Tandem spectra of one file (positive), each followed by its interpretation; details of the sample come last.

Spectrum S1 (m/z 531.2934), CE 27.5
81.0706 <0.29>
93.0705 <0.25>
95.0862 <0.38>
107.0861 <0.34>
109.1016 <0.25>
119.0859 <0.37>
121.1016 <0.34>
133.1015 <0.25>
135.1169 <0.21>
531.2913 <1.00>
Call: By mass alone: 135.1169 C10H15+, 133.1015 C10H13+, 121.1016 C9H13+, 119.0859 C9H11+, 109.1016 C8H13+, 107.0861 C8H11+, 95.0862 C7H11+, 93.0705 C7H9+, 81.0706 C6H9+. Ranked ion formulas (unconfirmed): C23H48O11P+ (score 0.29, explains 88%); C28H44NaO8+ (score 0.11, explains 88%).

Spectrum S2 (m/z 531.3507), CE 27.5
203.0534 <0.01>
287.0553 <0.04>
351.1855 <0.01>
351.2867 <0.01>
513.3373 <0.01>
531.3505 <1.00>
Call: Losses from the precursor: C6H12O6 to 351.2867. Ranked ion formulas (unconfirmed): C26H52NaO9+ (score 0.54, explains 69%). Top candidate: [M+Na]+ of C26H52O9. Under C26H52NaO9+: peaks explained: 351.2867 C20H40NaO3+, 203.0534 C6H12NaO6+.

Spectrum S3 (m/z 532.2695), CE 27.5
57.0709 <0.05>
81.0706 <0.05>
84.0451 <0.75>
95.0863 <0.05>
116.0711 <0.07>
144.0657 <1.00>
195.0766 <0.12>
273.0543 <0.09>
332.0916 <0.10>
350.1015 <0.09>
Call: By mass alone: 144.0657 C6H10NO3+, 116.0711 C5H10NO2+, 95.0863 C7H11+, 84.0451 C4H6NO+. Ranked ion formulas (unconfirmed): C24H42N3O8S+ (score 0.18, explains 90%).

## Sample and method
Species named by the depositors: Platycodon grandiflorus
Mass spectrometer: Q Exactive
Data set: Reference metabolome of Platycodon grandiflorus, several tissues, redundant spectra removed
